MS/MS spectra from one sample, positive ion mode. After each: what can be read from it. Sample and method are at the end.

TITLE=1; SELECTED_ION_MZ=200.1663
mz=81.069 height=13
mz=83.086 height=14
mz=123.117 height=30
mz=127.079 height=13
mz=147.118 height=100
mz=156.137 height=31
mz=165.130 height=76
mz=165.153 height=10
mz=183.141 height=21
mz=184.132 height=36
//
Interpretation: Precursor loses NH3 to 183.141, H2O + NH3 to 165.130. By mass alone: 83.086 C6H11+. No confident formula. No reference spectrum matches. Retention time: 25 s.

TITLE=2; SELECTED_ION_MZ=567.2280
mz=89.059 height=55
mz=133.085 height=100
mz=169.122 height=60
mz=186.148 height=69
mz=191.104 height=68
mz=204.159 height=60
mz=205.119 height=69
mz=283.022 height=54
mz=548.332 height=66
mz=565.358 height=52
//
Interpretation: By mass alone: 89.059 C4H9O2+. No confident formula. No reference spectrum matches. Retention time: 25 s.

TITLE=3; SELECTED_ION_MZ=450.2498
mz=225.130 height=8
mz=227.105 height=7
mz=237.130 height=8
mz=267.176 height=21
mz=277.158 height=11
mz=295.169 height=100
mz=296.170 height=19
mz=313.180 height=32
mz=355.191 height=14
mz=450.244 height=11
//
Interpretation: No confident formula. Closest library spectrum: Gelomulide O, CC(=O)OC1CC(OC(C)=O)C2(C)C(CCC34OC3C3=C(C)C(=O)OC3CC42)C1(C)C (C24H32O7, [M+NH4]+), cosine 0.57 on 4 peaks; too weak to name it. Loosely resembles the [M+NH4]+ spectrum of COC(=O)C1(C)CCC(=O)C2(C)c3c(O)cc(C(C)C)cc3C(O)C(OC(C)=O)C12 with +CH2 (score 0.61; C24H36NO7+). Retention time: 77 s.

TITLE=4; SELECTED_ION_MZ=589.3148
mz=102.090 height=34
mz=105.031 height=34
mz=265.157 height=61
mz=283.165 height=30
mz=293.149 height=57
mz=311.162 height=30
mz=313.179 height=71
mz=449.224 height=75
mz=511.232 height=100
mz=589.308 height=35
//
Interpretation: Best ion formula, uncertain: C31H45N2O9+. This ion alone may not settle the call. Retention time: 80 s.
Peak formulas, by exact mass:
589.308: C31H45N2O9+ precursor
511.232: C29H35O8+ (C2H10N2O lost)
449.224: C23H33N2O7+
293.149: C15H21N2O4+
283.165: C14H23N2O4+
265.157: C19H21O+
105.031: C7H5O+
102.090: C5H12NO+

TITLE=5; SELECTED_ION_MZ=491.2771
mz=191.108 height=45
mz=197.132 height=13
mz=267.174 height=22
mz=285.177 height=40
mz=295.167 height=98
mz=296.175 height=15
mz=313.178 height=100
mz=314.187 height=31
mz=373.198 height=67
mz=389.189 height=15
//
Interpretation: Best ion formula, uncertain: C26H39N2O7+. This ion alone may not settle the call. Retention time: 116 s.
Peak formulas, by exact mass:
389.189: C24H25N2O3+
285.177: C14H25N2O4+
267.174: C19H23O+
197.132: C15H17+
191.108: C12H15O2+

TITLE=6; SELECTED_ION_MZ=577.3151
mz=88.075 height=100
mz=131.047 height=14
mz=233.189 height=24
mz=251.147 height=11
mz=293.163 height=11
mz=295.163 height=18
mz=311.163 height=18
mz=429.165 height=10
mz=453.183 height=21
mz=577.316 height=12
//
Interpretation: Best ion formula, uncertain: C30H45N2O9+. This ion alone may not settle the call. Retention time: 141 s.
Peak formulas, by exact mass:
577.316: C30H45N2O9+ precursor
453.183: C21H29N2O9+
311.163: C20H23O3+
293.163: C19H21N2O+
251.147: C11H23O6+
233.189: C16H25O+
131.047: C9H7O+
88.075: C4H10NO+

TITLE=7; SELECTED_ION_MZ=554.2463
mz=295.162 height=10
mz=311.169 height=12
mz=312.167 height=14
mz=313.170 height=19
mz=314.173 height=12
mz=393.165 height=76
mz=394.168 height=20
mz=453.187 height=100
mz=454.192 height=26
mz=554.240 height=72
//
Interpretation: Candidate ion formulas, none certain: C23H40NO14+ (score 0.18, explains 96%). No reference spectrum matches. Retention time: 177 s.

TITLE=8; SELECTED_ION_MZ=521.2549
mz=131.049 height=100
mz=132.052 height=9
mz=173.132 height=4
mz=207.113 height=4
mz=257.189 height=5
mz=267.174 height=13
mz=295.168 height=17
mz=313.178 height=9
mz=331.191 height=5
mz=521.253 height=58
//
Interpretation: Ion formula C31H37O7+; adduct and structure open. A better scan would help confirm this. Retention time: 177 s.
Peak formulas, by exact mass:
521.253: C31H37O7+ precursor
331.191: C20H27O4+
313.178: C20H25O3+
267.174: C19H23O+
257.189: C18H25O+
173.132: C13H17+
131.049: C9H7O+

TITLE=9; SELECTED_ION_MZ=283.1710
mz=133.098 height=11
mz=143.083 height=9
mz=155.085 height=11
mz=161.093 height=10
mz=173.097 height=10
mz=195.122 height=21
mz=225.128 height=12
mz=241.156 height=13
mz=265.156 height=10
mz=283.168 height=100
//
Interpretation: Best ion formula, uncertain: C19H23O2+. Retention time: 177 s.

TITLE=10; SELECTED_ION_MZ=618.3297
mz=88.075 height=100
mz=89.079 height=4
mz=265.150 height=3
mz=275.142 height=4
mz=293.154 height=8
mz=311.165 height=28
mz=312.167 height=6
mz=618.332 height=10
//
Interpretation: By mass alone: 88.075 C4H10NO+. Candidate ion formulas, none certain: C33H48NO10+ (score 0.14, explains 90%). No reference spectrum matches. Retention time: 178 s.

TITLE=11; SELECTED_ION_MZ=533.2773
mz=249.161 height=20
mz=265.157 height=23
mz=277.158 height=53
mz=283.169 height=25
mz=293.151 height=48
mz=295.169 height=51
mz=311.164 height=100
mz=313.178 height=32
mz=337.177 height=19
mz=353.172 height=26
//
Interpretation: Best ion formula, uncertain: C29H41O9+. This ion alone may not settle the call. Retention time: 194 s.
Peak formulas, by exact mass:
353.172: C22H25O4+
337.177: C22H25O3+
313.178: C20H25O3+
311.164: C20H23O3+
293.151: C20H21O2+
283.169: C19H23O2+
277.158: C20H21O+
265.157: C19H21O+
249.161: C19H21+

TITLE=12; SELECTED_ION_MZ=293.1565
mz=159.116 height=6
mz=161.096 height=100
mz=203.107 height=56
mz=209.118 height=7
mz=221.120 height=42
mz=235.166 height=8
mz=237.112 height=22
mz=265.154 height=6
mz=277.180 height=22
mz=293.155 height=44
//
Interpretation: Best ion formula, uncertain: C20H21O2+. Possibly formed in the source. Retention time: 208 s.
Peak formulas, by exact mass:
293.155: C20H21O2+ precursor
203.107: C13H15O2+ (C7H6 lost)
161.096: C11H13O+
159.116: C12H15+

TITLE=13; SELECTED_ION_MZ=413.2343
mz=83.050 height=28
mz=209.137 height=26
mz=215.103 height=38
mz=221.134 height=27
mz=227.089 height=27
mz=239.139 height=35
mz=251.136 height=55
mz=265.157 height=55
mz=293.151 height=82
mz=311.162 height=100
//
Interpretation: No confident formula. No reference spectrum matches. Retention time: 217 s.

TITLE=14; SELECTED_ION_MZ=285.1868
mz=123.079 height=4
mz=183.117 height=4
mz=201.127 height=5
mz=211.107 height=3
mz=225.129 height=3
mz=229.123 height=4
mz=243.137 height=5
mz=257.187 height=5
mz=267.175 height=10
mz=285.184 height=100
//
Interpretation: Best ion formula, uncertain: C19H25O2+. Retention time: 250 s.
Peak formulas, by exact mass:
285.184: C19H25O2+ precursor
267.175: C19H23O+ (H2O lost)
257.187: C18H25O+ (CO lost)
243.137: C16H19O2+ (C3H6 lost)
229.123: C15H17O2+ (C4H8 lost)
225.129: C16H17O+ (C3H8O lost)
201.127: C14H17O+ (C5H8O lost)
183.117: C14H15+
123.079: C8H11O+
Candidates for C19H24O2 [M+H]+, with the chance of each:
androst-4,9(11)-dien-3,17-dione, CC12CCC(=O)C=C1CCC1C2=CCC2(C)C(=O)CCC12, p=0.10
Methyltrienolone, CC1(O)CCC2C3CCC4=CC(=O)CCC4=C3C=CC21C, p=0.05
CC12CCC3=C4CCC(=O)C=C4CCC3C1CCC2C=O, p=0.04
not listed, p=0.81

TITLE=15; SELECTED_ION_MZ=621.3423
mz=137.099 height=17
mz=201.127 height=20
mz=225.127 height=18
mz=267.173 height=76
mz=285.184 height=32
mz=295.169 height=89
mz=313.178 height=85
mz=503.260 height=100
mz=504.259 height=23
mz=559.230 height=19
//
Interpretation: Best ion formula, uncertain: C37H49O8+. Retention time: 258 s.
Peak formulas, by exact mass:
313.178: C20H25O3+
285.184: C19H25O2+
267.173: C19H23O+
225.127: C16H17O+
201.127: C14H17O+

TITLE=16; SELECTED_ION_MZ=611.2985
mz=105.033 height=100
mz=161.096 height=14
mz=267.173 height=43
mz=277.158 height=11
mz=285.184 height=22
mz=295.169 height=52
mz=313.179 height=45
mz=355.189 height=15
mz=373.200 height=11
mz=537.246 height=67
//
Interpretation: Candidate ion formulas, none certain: C38H43O7+ (score 0.11, explains 100%). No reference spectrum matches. Retention time: 263 s.

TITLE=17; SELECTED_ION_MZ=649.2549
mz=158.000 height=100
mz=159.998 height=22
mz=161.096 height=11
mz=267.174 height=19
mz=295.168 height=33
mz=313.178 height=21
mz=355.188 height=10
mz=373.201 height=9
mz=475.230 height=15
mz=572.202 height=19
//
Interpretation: Candidate ion formulas, none certain: C30H41N4O10S+ (score 0.13, explains 100%). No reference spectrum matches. Retention time: 270 s.

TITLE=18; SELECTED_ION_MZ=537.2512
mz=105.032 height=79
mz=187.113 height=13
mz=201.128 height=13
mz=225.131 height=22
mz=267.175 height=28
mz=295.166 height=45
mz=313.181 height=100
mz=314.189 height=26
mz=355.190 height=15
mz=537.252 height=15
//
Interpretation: Best ion formula, uncertain: C31H37O8+. A better scan would help confirm this. Retention time: 271 s.
Peak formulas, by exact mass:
537.252: C31H37O8+ precursor
355.190: C22H27O4+
313.181: C20H25O3+
267.175: C19H23O+
225.131: C9H21O6+
201.128: C14H17O+
187.113: C13H15O+
105.032: C7H5O+

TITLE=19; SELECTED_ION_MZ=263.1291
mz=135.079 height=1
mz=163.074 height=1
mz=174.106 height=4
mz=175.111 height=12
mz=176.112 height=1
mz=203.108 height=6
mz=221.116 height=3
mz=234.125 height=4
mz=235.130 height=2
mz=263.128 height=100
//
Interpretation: Best ion formula, uncertain: C15H19O4+. Retention time: 274 s.
Peak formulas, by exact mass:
263.128: C15H19O4+ precursor
221.116: C13H17O3+ (C2H2O lost)
203.108: C13H15O2+ (C2H4O2 lost)
175.111: C12H15O+ (C3H4O3 lost)
163.074: C10H11O2+
135.079: C9H11O+

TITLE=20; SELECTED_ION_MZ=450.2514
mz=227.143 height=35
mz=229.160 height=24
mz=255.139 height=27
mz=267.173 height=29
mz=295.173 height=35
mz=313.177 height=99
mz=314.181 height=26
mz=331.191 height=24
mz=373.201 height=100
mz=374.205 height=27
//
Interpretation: Best ion formula, uncertain: C24H36NO7+. This ion alone may not settle the call. Retention time: 276 s.
Peak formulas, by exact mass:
373.201: C22H29O5+ (C2H7NO2 lost)
331.191: C20H27O4+
313.177: C20H25O3+
267.173: C19H23O+
255.139: C17H19O2+
229.160: C16H21O+
227.143: C16H19O+

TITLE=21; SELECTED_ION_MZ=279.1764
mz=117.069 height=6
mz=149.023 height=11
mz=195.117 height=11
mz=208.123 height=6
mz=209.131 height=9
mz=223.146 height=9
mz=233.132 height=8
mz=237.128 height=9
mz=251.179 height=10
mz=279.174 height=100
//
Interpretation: Precursor loses CO to 251.179, C3H6 to 237.128, C2H6O to 233.132. No confident formula. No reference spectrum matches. Retention time: 290 s.

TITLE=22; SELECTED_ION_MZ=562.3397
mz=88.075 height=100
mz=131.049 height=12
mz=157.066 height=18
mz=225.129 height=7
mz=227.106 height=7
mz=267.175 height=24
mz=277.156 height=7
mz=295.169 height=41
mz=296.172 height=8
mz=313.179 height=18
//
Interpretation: By mass alone: 88.075 C4H10NO+. Candidate ion formulas, none certain: C31H48NO8+ (score 0.10, explains 97%). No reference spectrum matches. Retention time: 295 s.

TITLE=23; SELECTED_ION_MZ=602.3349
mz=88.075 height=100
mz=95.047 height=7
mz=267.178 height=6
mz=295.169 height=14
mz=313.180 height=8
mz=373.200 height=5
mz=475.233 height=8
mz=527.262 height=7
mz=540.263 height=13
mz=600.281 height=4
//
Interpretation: By mass alone: 88.075 C4H10NO+. Candidate ion formulas, none certain: C33H48NO9+ (score 0.19, explains 89%). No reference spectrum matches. Retention time: 316 s.

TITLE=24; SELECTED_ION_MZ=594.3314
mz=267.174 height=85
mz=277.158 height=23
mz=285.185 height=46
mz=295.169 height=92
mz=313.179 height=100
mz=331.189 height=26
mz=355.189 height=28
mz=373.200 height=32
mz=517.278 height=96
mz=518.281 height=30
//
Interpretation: Candidate ion formulas, none certain: C31H48NO10+ (score 0.08, explains 100%). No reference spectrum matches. Retention time: 319 s.

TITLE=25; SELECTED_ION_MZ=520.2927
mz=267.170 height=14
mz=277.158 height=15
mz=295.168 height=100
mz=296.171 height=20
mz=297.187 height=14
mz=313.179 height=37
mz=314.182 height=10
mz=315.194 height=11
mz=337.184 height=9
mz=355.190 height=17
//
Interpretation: Likely formula C28H38O8 ([M+NH4]+, ion C28H42NO8+). Class: Prenol lipids. Retention time: 322 s.
Peak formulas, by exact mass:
355.190: C22H27O4+
337.184: C15H29O8+
315.194: C20H27O3+
313.179: C20H25O3+
277.158: C20H21O+

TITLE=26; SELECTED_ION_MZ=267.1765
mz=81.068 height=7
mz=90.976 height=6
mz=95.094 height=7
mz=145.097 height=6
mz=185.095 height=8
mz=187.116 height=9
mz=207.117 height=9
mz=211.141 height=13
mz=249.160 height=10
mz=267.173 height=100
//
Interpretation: Best ion formula, uncertain: C19H23O+. A better scan would help confirm this. Retention time: 325 s.

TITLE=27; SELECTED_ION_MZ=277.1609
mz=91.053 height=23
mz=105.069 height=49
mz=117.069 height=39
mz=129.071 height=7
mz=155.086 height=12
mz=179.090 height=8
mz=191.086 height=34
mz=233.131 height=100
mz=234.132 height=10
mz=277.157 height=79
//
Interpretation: Candidate ion formulas, none certain: C20H21O+ (score 0.45, explains 60%). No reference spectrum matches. Retention time: 330 s.

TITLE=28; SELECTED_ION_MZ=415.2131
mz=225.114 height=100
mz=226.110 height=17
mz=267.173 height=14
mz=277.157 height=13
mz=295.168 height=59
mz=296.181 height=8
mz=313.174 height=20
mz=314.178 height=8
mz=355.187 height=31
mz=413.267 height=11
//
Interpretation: Best ion formula, uncertain: C24H31O6+. Retention time: 339 s.
Peak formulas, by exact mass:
355.187: C22H27O4+ (C2H4O2 lost)
277.157: C20H21O+
267.173: C19H23O+
225.114: C12H17O4+

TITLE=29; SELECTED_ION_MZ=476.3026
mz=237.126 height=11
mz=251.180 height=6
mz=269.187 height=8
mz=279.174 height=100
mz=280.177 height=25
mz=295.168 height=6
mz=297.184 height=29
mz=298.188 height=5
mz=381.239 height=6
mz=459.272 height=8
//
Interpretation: No confident formula. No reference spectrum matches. Retention time: 345 s.

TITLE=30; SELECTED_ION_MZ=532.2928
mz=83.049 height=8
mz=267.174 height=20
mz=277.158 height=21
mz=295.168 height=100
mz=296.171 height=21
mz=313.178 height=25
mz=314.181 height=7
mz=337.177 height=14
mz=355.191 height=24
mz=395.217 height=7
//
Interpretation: Likely formula C29H38O8 ([M+NH4]+, ion C29H42NO8+). A better scan would help confirm this. Retention time: 349 s.
Peak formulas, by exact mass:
395.217: C25H31O4+
355.191: C22H27O4+
337.177: C22H25O3+
313.178: C20H25O3+
277.158: C20H21O+
267.174: C19H23O+
83.049: C5H7O+

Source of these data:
Sample origin: Euphorbia abdelkuri
Instrument: Maxis II q-TOF
Preparation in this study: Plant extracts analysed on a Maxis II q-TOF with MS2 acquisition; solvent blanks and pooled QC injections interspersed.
Data set: Various plant parts
MassIVE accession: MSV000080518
